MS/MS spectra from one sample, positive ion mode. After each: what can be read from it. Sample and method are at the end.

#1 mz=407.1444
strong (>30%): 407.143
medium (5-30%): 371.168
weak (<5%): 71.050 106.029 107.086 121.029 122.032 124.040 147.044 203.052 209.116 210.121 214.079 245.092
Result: Losses from the precursor: HCl to 371.168, C6H10O5 to 245.092. Fragments with one fitting formula: 124.040 C6H6NO2+, 107.086 C8H11+. Energy setting: 27.5.

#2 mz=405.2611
strong (>30%): 405.261 [C22H38NaO5+ precursor]
weak (<5%): 83.011 [C2H4NaO2+] 155.068 [C6H12NaO3+] 171.063 [C6H12NaO4+] 293.136 [C14H22NaO5+ loss of C8H16]
Result: [M+Na]+ of C22H38O5, probably Triton X-45(n=4), CC(C)(C)CC(C)(C)c1ccc(OCCOCCOCCOCCO)cc1. (p = 0.77). Energy setting: 27.5.
Ranked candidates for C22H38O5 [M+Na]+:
- 0.77 Triton X-45(n=4), CC(C)(C)CC(C)(C)c1ccc(OCCOCCOCCOCCO)cc1
- 0.23 other

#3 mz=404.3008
strong (>30%): 57.034 [C3H5O+] 67.055 [C5H7+] 79.055 [C6H7+] 81.071 [C6H9+] 93.071 [C7H9+] 95.086 [C7H11+] 104.993 107.086 [C8H11+] 159.117 [C12H15+] 269.175 351.254 [C21H35O4+ loss of 2 H2O + NH3] 374.093
medium (5-30%): 83.086 [C6H11+] 99.081 [C6H11O+]
Result: Ion formula probably C21H42NO6+. (p = 0.64). Energy setting: 27.5.

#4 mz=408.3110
strong (>30%): 89.060 133.086 169.050 [C8H9O4+] 195.122 335.257
medium (5-30%): 57.071 [C4H9+] 123.045 [C7H7O2+] 141.054 [C7H9O3+] 177.113 222.060 343.108 345.244 [C22H33O3+ loss of C2H9NO] 378.371 391.339
Result: Ion formula C24H42NO4+; adduct and structure open. (p = 0.94). Energy setting: 27.5.

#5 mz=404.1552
strong (>30%): 91.055 [C7H7+] 121.065 [C8H9O+]
medium (5-30%): 93.070 [C7H9+] 109.065 [C7H9O+] 119.061
weak (<5%): 65.039 69.034 [C4H5O+] 121.101 122.068 151.075 163.112 207.138 [C13H19O2+ loss of C4H7NO8]
Result: Likely formula C17H22O10 ([M+NH4]+, ion C17H26NO10+). (p = 0.79). Energy setting: 27.5.
Ranked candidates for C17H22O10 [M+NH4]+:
- 0.17 COc1ccccc1COC1OC(COC(=O)CC(=O)O)C(O)C(O)C1O (in silico)
- 0.83 other

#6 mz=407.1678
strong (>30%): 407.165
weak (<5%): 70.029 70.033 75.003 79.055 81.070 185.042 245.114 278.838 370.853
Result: Losses from the precursor: C6H10O5 to 245.114. Fragments with one fitting formula: 81.070 C6H9+, 70.029 C3H4NO+. Energy setting: 27.5.

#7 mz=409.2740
strong (>30%): 81.071 [C6H9+] 91.055 [C7H7+] 93.070 [C7H9+] 95.050 [C6H7O+] 95.086 [C7H11+] 105.070 [C8H9+] 119.086 [C9H11+] 145.101 [C11H13+] 147.117 [C11H15+] 165.091 [C10H13O2+] 175.112 [C12H15O+] 221.154 [C14H21O2+ loss of C13H16O] 409.273 [C27H37O3+ precursor]
medium (5-30%): 151.076 [C9H11O2+]
Result: Likely formula C27H36O3 ([M+H]+, ion C27H37O3+). (p = 0.81). Energy setting: 27.5.
Ranked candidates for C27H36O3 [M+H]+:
- 0.23 Apo-10'-violaxanthal, CC(C=CC=O)=CC=CC=C(C)C=CC=C(C)C=CC12OC1(C)CC(O)CC2(C)C
- 0.05 CC(C=CC=O)=CC=CC=C(C)C=CC=C(C)C1C=C2C(C)(C)CC(O)CC2(C)O1 (in silico)
- 0.03 CC(=O)CCCC(C)(C)C(=O)C=CC(C)=CC=CC(C)=CC=CC=C(C)C=CC=O
- 0.69 other

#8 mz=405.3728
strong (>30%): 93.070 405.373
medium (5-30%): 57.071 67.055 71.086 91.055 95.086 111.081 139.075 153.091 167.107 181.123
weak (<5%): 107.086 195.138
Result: Formula candidates: C27H49O2+ (score 0.86, explains 71%). If C27H49O2+: peaks explained: 195.138 C12H19O2+, 181.123 C11H17O2+, 167.107 C10H15O2+, 153.091 C9H13O2+, 139.075 C8H11O2+, 111.081 C7H11O+, 107.086 C8H11+, 95.086 C7H11+, 93.070 C7H9+, 91.055 C7H7+, 71.086 C5H11+, 67.055 C5H7+, 57.071 C4H9+. Energy setting: 27.5.

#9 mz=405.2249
strong (>30%): 405.225 [C21H34NaO6+ precursor]
weak (<5%): 71.002 71.086 [C5H11+] 93.070 [C7H9+] 95.086 [C7H11+] 104.993 145.101 [C11H13+] 173.018 197.115 [C9H18NaO3+] 262.981 340.675
Result: Ion formula probably C21H34NaO6+. (p = 0.73). Energy setting: 27.5.

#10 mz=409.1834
strong (>30%): 409.184 [C19H30NaO8+ precursor]
weak (<5%): 69.034 [C4H5O+] 81.071 [C6H9+] 85.029 [C4H5O2+] 97.029 [C5H5O2+] 109.102 [C8H13+] 127.040 [C6H7O3+] 137.060 [C8H9O2+] 217.107 [C10H17O5+ loss of C9H13NaO3] 247.060 285.088 313.083 331.094 391.232
Result: Ion formula probably C19H30NaO8+. (p = 0.58). Energy setting: 27.5.
Ranked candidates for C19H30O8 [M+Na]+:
- 0.37 CC(=O)C=CC12OC1(C)CC(OC1OC(CO)C(O)C(O)C1O)CC2(C)C
- 0.63 other

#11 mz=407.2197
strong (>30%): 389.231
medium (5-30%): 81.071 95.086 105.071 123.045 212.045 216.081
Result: Ion formula probably C24H32NaO4+. Energy setting: 27.5.

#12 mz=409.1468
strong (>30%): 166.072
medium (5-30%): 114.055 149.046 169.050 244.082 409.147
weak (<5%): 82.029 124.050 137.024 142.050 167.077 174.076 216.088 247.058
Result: Formula candidates: C16H21N6O7+ (score 0.50, explains 98%). If right, neutral C16H20N6O7, [M+H]+. If C16H21N6O7+: fragment formulas: 247.058 C9H7N6O3+, 244.082 C10H14NO6+, 169.050 C8H9O4+, 166.072 C6H8N5O+, 149.046 C6H5N4O+, 142.050 C6H8NO3+, 114.055 C5H8NO2+. Energy setting: 27.5.

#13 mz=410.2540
strong (>30%): 169.050 [C8H9O4+] 351.217 [C20H31O5+ loss of C2H5NO]
medium (5-30%): 55.055 [C4H7+] 71.086 [C5H11+] 81.070 [C6H9+] 95.049 [C6H7O+] 105.070 [C8H9+] 123.044 [C7H7O2+] 137.060 [C8H9O2+] 139.039 [C7H7O3+] 141.055 [C7H9O3+] 153.054 [C8H9O3+] 323.222 [C19H31O4+ loss of C3H5NO2] 352.219
Result: Ion formula probably C22H36NO6+. (p = 0.70). Energy setting: 27.5.

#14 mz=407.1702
strong (>30%): 231.138 [C15H19O2+ loss of C6H8O6] 285.148 [C18H21O3+ loss of C3H6O5] 303.159 [C18H23O4+ loss of C3H4O4]
medium (5-30%): 68.998 [C3HO2+] 87.008 [C3H3O3+] 129.019 [C5H5O4+] 163.075 [C10H11O2+] 175.075 [C11H11O2+] 187.076 [C12H11O2+] 215.070 [C13H11O3+ loss of C8H16O5] 233.153 [C15H21O2+ loss of C6H6O6] 257.154 [C17H21O2+ loss of C4H6O6] 259.133 [C16H19O3+ loss of C5H8O5] 261.148 [C16H21O3+ loss of C5H6O5]
Result: Likely formula C21H26O8 ([M+H]+, ion C21H27O8+). (p = 0.80). Energy setting: 27.5.

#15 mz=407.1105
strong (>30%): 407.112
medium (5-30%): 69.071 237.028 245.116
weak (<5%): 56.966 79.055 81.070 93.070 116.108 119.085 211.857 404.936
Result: Ion formula probably C21H20NaO7+. Energy setting: 27.5.

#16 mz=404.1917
strong (>30%): 116.107 333.133 [C18H21O6+ loss of H9NO3]
medium (5-30%): 81.071 [C6H9+] 98.097 160.133 [C8H18NO2+] 315.122 [C18H19O5+ loss of H11NO4] 351.144 [C18H23O7+ loss of 2 H2O + NH3]
weak (<5%): 55.055 [C4H7+] 56.050 67.055 [C5H7+] 88.076 230.175 [C12H24NO3+ loss of C6H6O6] 287.128 [C17H19O4+ loss of CH11NO5] 334.137
Result: Ion formula probably C18H30NO9+. (p = 0.68). Energy setting: 27.5.

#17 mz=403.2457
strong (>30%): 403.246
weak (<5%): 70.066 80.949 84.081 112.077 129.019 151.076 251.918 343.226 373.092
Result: Fragments with one fitting formula: 151.076 C9H11O2+, 129.019 C5H5O4+. Energy setting: 27.5.

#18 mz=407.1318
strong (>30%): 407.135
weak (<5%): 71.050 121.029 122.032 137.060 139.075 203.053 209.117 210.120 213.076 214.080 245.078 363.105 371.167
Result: Losses from the precursor: C6H10O5 to 245.078. Fragments with one fitting formula: 137.060 C8H9O2+. Energy setting: 27.5.

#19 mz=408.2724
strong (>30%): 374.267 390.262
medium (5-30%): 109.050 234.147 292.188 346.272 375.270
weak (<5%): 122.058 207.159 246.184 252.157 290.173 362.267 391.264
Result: Likely formula C21H39NO5 ([M+Na]+, ion C21H39NNaO5+). Energy setting: 27.5.

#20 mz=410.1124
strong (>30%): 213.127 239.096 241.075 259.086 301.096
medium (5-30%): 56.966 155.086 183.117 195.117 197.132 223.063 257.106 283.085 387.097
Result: Fragments with one fitting formula: 155.086 C12H11+. Formula candidates: C15H24NO10S+ (score 0.32, explains 89%). Energy setting: 27.5.

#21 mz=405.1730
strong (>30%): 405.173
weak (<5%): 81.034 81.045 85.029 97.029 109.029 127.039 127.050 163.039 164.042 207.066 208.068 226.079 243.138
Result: Fragments with one fitting formula: 127.050 C5H7N2O2+, 127.039 C6H7O3+, 109.029 C6H5O2+, 97.029 C5H5O2+, 85.029 C4H5O2+. Energy setting: 27.5.

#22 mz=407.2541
strong (>30%): 70.066 [C4H8N+] 95.086 [C7H11+] 112.112 [C7H14N+] 321.181 [C17H25N2O4+ loss of C5H10O] 407.254 [C22H35N2O5+ precursor]
medium (5-30%): 55.055 [C4H7+] 67.055 [C5H7+] 82.066 [C5H8N+] 89.060 96.081 [C6H10N+] 140.107 [C8H14NO+] 177.091 [C11H13O2+] 304.191 [C18H26NO3+ loss of C4H9NO2] 361.260
Result: Ion formula probably C22H35N2O5+. (p = 0.61). Energy setting: 27.5.

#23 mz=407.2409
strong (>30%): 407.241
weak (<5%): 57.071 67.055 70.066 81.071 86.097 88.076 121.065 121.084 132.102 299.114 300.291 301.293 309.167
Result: Fragments with one fitting formula: 132.102 C6H14NO2+, 121.065 C8H9O+, 88.076 C4H10NO+. Energy setting: 27.5.

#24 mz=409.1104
strong (>30%): 409.110 [C17H22NaO10+ precursor]
medium (5-30%): 246.050 [C11H11NaO5+•] 247.058 [C11H12NaO5+ loss of C6H10O5]
weak (<5%): 247.032 248.063
Result: Likely formula C17H22O10 ([M+Na]+, ion C17H22NaO10+). (p = 0.80). Energy setting: 27.5.
Ranked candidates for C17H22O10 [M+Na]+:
- 0.16 Sinapic acid O-glucoside, COc1cc(C=CC(=O)O)cc(OC)c1OC1OC(CO)C(O)C(O)C1O
- 0.84 other

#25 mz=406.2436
strong (>30%): 139.075 [C8H11O2+] 167.070 [C9H11O3+] 209.081 [C11H13O4+ loss of C8H23NO4]
medium (5-30%): 85.029 [C4H5O2+] 121.101 [C9H13+] 123.117 [C9H15+] 133.101 [C10H13+] 151.075 [C9H11O2+] 152.047 [C8H8O3+•] 166.063 [C9H10O3+•] 181.086 [C10H13O3+] 209.154 [C13H21O2+ loss of C6H15NO6] 227.091 227.164 [C13H23O3+ loss of C6H13NO5]
Result: Likely formula C19H32O8 ([M+NH4]+, ion C19H36NO8+). (p = 0.75). Energy setting: 27.5.
Ranked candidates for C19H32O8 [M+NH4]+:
- 0.18 Ascleposide E, CC(=O)CCC1C2(C)COC1(C)CC(OC1OC(CO)C(O)C(O)C1O)C2
- 0.14 CC(=O)CCC1=C(C)C(OC2OC(CO)C(O)C(O)C2O)C(O)CC1(C)C
- 0.06 Icariside B8, CC(=O)CCC1=C(C)C(O)C(OC2OC(CO)C(O)C(O)C2O)CC1(C)C
- 0.62 other

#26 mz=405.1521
strong (>30%): 405.152 [C19H26NaO8+ precursor]
weak (<5%): 69.034 [C4H5O+] 81.071 [C6H9+] 83.050 [C5H7O+] 85.029 [C4H5O2+] 97.029 [C5H5O2+] 111.044 [C6H7O2+] 139.075 [C8H11O2+] 201.037 [C6H10NaO6+] 203.052 [C6H12NaO6+] 231.139 [C15H19O2+ loss of C4H7NaO6] 255.139 [C17H19O2+ loss of C2H7NaO6] 273.147 301.144 [C18H21O4+ loss of CH5NaO4]
Result: Ion formula probably C19H26NaO8+. (p = 0.81). Energy setting: 27.5.

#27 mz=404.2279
strong (>30%): 85.029 [C4H5O2+] 123.117 [C9H15+] 163.075 [C10H11O2+] 207.102 [C12H15O3+ loss of C7H19NO5] 207.138 [C13H19O2+ loss of C6H15NO6] 225.112 [C12H17O4+ loss of C7H17NO4]
medium (5-30%): 81.071 [C6H9+] 119.086 [C9H11+] 137.060 [C8H9O2+] 147.117 [C11H15+] 179.107 [C11H15O2+] 189.127 [C13H17O+] 207.067 [C14H9NO+•] 225.147
Result: Likely formula C19H30O8 ([M+NH4]+, ion C19H34NO8+). (p = 0.79). Energy setting: 27.5.
Ranked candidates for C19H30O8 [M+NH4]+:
- 0.16 CC(=O)C=CC12OC1(C)CC(OC1OC(CO)C(O)C(O)C1O)CC2(C)C
- 0.11 Sonchuionoside C, CC(=O)C=CC1=C(C)C(O)C(OC2OC(CO)C(O)C(O)C2O)CC1(C)C
- 0.07 CC(=O)C=C(O)C1=C(C)CC(OC2OC(CO)C(O)C(O)C2O)CC1(C)C
- 0.03 CC(=O)C=CC12OC(CC1(C)C)CC2(C)OC1OC(CO)C(O)C(O)C1O
- 0.63 other

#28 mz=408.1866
strong (>30%): 167.070 [C9H11O3+]
medium (5-30%): 211.097 [C11H15O4+ loss of C6H15NO6] 229.107 [C11H17O5+ loss of C6H13NO5]
weak (<5%): 85.029 168.074 181.086 193.086
Result: [M+NH4]+ of C17H26O10; a weak lead is COc1cc(CC(O)CO)cc(OC)c1OC1OC(CO)C(O)C(O)C1O or something close to it. (p = 0.53). Energy setting: 27.5.
Ranked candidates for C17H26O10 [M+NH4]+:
- 0.53 COc1cc(CC(O)CO)cc(OC)c1OC1OC(CO)C(O)C(O)C1O
- 0.10 Todatriol glucoside, COc1cc(CC(O)COC2OC(CO)C(O)C(O)C2O)cc(O)c1OC
- 0.06 COc1cc(CC(O)COC2OC(CO)C(O)C(O)C2O)cc(OC)c1O
- 0.31 other

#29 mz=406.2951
strong (>30%): 137.060 [C8H9O2+] 305.247 [C20H33O2+ loss of C4H7NO2]
medium (5-30%): 347.258 [C22H35O3+ loss of C2H5NO] 406.295 [C24H40NO4+ precursor]
weak (<5%): 55.055 69.071 138.063 287.236 306.250
Result: [M+NH4]+ of C24H36O4; a weak lead is (3-acetyloxy-2-methyl-5-tridec-8-enylphenyl) acetate, CCCCC=CCCCCCCCc1cc(OC(C)=O)c(C)c(OC(C)=O)c1 or something close to it. (p = 0.61). Energy setting: 27.5.
Ranked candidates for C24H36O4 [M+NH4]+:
- 0.61 (3-acetyloxy-2-methyl-5-tridec-8-enylphenyl) acetate, CCCCC=CCCCCCCCc1cc(OC(C)=O)c(C)c(OC(C)=O)c1
- 0.39 other

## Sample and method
Species named by the depositors: Ardisia japonica
Acquired on: Q Exactive
Dataset: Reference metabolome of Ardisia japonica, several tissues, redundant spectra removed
